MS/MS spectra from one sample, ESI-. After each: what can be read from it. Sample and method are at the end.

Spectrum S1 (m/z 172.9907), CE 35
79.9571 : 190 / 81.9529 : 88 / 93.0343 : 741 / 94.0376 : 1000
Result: The ion is C6H5O4S-. Some main peaks are unassigned, so the spectrum may be mixed. Elutes at 4.4 min.

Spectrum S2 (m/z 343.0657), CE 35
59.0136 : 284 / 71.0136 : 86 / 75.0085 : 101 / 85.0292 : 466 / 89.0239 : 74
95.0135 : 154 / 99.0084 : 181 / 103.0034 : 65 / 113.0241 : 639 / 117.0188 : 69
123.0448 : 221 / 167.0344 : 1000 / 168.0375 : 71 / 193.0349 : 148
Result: Tentatively Vanillic acid glucuronide, COc1cc(C(=O)OC2OC(C(=O)O)C(O)C(O)C2O)ccc1O or a related isomer (C14H16O10, [M-H]-). Confidence 0.52. Elutes at 4.5 min.
Peaks: m/z 59.0136 C2H3O2- | m/z 71.0136 C3H3O2- | m/z 75.0085 C2H3O3- | m/z 85.0292 C4H5O2- | m/z 89.0239 C3H5O3- | m/z 95.0135 C5H3O2- | m/z 99.0084 C4H3O3- | m/z 103.0034 C3H3O4- | m/z 113.0241 C5H5O3- | m/z 117.0188 C4H5O4- | m/z 123.0448 C7H7O2- | m/z 167.0344 C8H7O4- | m/z 193.0349 C6H9O7-

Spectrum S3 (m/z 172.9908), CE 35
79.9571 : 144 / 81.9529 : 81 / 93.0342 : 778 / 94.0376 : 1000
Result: The ion is C6H5O4S-. Some main peaks are unassigned, so the spectrum may be mixed. Elutes at 4.5 min.

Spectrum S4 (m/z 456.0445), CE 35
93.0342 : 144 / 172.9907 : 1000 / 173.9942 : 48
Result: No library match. Formula: undetermined. Fragments with one fitting formula: 93.0342 C6H5O-. Elutes at 4.5 min.

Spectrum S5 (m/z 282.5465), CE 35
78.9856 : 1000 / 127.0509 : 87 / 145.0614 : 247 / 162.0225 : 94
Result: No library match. Formula: undetermined. Elutes at 4.5 min.

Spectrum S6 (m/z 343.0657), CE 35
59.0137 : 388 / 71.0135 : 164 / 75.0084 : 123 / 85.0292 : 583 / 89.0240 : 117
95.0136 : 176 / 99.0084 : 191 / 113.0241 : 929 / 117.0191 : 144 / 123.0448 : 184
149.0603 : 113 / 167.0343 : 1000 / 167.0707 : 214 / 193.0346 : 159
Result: Tentatively Vanillic acid glucuronide, COc1cc(C(=O)OC2OC(C(=O)O)C(O)C(O)C2O)ccc1O or a related isomer (C14H16O10, [M-H]-). Confidence 0.52. Elutes at 4.5 min.
Peaks: m/z 59.0137 C2H3O2- | m/z 71.0135 C3H3O2- | m/z 75.0084 C2H3O3- | m/z 85.0292 C4H5O2- | m/z 89.0240 C3H5O3- | m/z 95.0136 C5H3O2- | m/z 99.0084 C4H3O3- | m/z 113.0241 C5H5O3- | m/z 117.0191 C4H5O4- | m/z 123.0448 C7H7O2- | m/z 149.0603 C9H9O2- | m/z 167.0343 C8H7O4- | m/z 167.0707 C9H11O3- | m/z 193.0346 C6H9O7-

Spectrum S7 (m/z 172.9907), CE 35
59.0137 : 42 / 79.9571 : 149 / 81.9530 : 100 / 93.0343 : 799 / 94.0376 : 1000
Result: The ion is C6H5O4S-. Some main peaks are unassigned, so the spectrum may be mixed. Elutes at 4.5 min.

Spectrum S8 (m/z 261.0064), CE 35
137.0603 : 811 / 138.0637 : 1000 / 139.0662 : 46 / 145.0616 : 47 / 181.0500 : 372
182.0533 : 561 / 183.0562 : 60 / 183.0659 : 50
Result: The ion is C9H9O7S-. Some main peaks are unassigned, so the spectrum may be mixed. Elutes at 4.5 min.

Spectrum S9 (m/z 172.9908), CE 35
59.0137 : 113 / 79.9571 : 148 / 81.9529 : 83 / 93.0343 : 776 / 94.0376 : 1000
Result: The ion is C6H5O4S-. Confidence 1.00. Elutes at 4.5 min.
Peaks: m/z 59.0137 C2H3O2- | m/z 93.0343 C6H5O- (loss of SO3)

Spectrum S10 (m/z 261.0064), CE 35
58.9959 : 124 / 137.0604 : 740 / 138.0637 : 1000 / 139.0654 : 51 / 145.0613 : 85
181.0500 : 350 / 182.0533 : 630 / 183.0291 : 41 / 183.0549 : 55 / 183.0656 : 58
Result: The ion is C9H9O7S-. Some main peaks are unassigned, so the spectrum may be mixed. Elutes at 4.5 min.

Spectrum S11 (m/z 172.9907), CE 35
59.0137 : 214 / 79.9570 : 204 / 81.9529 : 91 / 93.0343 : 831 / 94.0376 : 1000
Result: The ion is C6H5O4S-. Confidence 1.00. Elutes at 4.5 min.
Peaks: m/z 59.0137 C2H3O2- | m/z 93.0343 C6H5O- (loss of SO3)

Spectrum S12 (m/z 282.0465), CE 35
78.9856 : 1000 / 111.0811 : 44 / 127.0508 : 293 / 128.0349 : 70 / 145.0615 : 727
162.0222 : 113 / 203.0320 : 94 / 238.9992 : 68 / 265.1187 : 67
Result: C9H16NO5S2-; most likely C9H17NO5S2 as [M-H]-. No structure assigned. Class: Carboxylic acids and derivatives. A better scan would help confirm this. Confidence 0.93. Elutes at 4.5 min.
Peaks: m/z 78.9856 CH3O2S- | m/z 111.0811 C7H11O- | m/z 128.0349 C5H6NO3- | m/z 162.0222 C5H8NO3S-

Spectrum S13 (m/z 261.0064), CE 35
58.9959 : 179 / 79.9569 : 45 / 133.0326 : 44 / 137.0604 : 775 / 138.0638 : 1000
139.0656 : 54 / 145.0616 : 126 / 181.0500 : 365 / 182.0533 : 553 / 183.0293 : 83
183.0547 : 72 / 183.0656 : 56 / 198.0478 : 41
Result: The ion is C9H9O7S-. Some main peaks are unassigned, so the spectrum may be mixed. Elutes at 4.5 min.

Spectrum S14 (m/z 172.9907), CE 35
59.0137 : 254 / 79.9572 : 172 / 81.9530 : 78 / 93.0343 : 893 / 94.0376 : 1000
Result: The ion is C6H5O4S-. Confidence 1.00. Elutes at 4.5 min.
Peaks: m/z 59.0137 C2H3O2- | m/z 93.0343 C6H5O- (loss of SO3)

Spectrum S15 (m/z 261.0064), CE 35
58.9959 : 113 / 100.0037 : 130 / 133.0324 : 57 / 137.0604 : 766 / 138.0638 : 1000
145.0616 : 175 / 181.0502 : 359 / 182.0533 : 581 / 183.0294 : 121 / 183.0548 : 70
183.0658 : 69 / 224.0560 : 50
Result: The ion is C9H9O7S-. Some main peaks are unassigned, so the spectrum may be mixed. Elutes at 4.5 min.

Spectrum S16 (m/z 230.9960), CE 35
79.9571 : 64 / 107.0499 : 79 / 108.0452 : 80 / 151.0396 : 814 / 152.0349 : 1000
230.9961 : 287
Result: C8H7O6S-; most likely C8H8O6S as [M-H]-. No structure assigned. Elutes at 4.6 min.

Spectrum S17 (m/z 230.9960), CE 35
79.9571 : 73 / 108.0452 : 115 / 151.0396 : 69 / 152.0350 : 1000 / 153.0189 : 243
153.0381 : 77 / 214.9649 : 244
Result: The ion is C8H7O6S-. A better scan would help confirm this. Some main peaks are unassigned, so the spectrum may be mixed. Elutes at 4.6 min.

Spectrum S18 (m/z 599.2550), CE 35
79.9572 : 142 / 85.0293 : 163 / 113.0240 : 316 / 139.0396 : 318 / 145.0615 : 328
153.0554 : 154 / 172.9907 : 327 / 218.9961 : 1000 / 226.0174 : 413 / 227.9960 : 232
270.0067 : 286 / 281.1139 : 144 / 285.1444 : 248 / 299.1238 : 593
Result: The ion is C26H39N4O12-. Class: Carboxylic acids and derivatives. Another ion of the same compound would help confirm this. Confidence 0.98. Elutes at 4.7 min.
Peaks: m/z 85.0293 C4H5O2- | m/z 113.0240 C5H5O3- | m/z 139.0396 C7H7O3- | m/z 145.0615 C5H9N2O3- | m/z 153.0554 C8H9O3- | m/z 281.1139 C13H17N2O5- | m/z 285.1444 C13H21N2O5- | m/z 299.1238 C13H19N2O6-

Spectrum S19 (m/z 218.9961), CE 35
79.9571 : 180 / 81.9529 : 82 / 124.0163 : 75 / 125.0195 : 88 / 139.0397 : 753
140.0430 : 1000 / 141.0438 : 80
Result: The ion is C7H7O6S-. Some main peaks are unassigned, so the spectrum may be mixed. Elutes at 4.7 min.

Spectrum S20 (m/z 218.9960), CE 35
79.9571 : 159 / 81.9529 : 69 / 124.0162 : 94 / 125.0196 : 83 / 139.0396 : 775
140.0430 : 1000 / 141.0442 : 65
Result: The ion is C7H7O6S-. Some main peaks are unassigned, so the spectrum may be mixed. Elutes at 4.7 min.

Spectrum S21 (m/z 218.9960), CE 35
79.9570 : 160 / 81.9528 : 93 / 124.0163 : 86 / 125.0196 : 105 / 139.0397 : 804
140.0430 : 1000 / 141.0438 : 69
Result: C7H7O6S-; most likely C7H8O6S as [M-H]-. No structure assigned. Some main peaks are unassigned, so the spectrum may be mixed. Elutes at 4.7 min.

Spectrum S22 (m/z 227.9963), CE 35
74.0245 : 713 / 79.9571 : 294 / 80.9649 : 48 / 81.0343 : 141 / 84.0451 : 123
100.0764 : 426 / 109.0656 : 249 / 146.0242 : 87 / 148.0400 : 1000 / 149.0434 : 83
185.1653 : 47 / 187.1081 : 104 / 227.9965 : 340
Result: C8H6NO5S-; most likely C8H7NO5S as [M-H]-. No structure assigned. Elutes at 4.7 min.

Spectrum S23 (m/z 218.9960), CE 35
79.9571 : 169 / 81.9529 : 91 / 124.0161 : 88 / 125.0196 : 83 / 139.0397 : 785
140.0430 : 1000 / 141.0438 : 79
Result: The ion is C7H7O6S-. Some main peaks are unassigned, so the spectrum may be mixed. Elutes at 4.7 min.

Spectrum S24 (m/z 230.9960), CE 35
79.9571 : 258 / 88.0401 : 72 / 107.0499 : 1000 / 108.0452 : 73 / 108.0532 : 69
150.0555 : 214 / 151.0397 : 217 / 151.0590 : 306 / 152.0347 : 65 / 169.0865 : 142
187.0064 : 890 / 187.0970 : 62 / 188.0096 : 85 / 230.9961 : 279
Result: Likely 3-Hydroxyphenylaceitic acid sulfate, O=C(O)Cc1cccc(OS(=O)(=O)O)c1 or a close isomer (C8H8O6S, [M-H]-). Class: Organic sulfuric acids and derivatives. Confidence 0.76. Elutes at 4.7 min.
Chance of each structure for C8H8O6S [M-H]-: 3-Hydroxyphenylaceitic acid sulfate, O=C(O)Cc1cccc(OS(=O)(=O)O)c1, p=0.44 | not listed, p=0.56
Peaks: m/z 107.0499 C7H7O- | m/z 151.0397 C8H7O3- (loss of SO3) | m/z 187.0064 C7H7O4S- (loss of CO2) | m/z 230.9961 precursor

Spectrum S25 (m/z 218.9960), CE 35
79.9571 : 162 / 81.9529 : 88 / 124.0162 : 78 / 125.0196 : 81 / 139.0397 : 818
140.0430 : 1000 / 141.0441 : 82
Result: The ion is C7H7O6S-. Some main peaks are unassigned, so the spectrum may be mixed. Elutes at 4.7 min.

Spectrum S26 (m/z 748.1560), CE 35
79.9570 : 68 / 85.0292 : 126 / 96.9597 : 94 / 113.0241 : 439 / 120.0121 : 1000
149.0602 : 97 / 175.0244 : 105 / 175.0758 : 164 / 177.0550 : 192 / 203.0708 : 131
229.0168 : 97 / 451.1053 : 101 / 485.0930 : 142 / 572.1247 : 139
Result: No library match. Formula candidates: C30H38NO17S2- (100% of fragment height). Precursor loses C6H8O6 to 572.1247. Fragments with one fitting formula: 113.0241 C5H5O3-, 85.0292 C4H5O2-. Elutes at 4.7 min.

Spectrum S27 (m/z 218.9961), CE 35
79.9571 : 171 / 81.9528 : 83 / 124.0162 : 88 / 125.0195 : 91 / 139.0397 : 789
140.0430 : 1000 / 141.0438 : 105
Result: The ion is C7H7O6S-. Some main peaks are unassigned, so the spectrum may be mixed. Elutes at 4.7 min.

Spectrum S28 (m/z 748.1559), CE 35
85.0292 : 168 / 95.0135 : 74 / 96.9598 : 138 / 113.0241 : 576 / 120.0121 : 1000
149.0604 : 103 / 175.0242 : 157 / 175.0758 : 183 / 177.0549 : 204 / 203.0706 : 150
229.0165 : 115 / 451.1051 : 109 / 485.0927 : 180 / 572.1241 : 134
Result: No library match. Formula: undetermined. Precursor loses C6H8O6 to 572.1241. Fragments with one fitting formula: 113.0241 C5H5O3-, 95.0135 C5H3O2-, 85.0292 C4H5O2-. Elutes at 4.8 min.

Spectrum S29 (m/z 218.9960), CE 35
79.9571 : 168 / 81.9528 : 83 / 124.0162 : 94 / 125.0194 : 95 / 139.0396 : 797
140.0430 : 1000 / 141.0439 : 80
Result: The ion is C7H7O6S-. Some main peaks are unassigned, so the spectrum may be mixed. Elutes at 4.8 min.

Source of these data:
Instrument: Thermo Orbitrap Exploris 480
Run type: pooled QC
Run details: chromatography: Reversed phase; ACQUITY UPLC HSS C18 (100 x 2.1mm,1.8um); sample source: Solvent Mixture; material: Urine
Title: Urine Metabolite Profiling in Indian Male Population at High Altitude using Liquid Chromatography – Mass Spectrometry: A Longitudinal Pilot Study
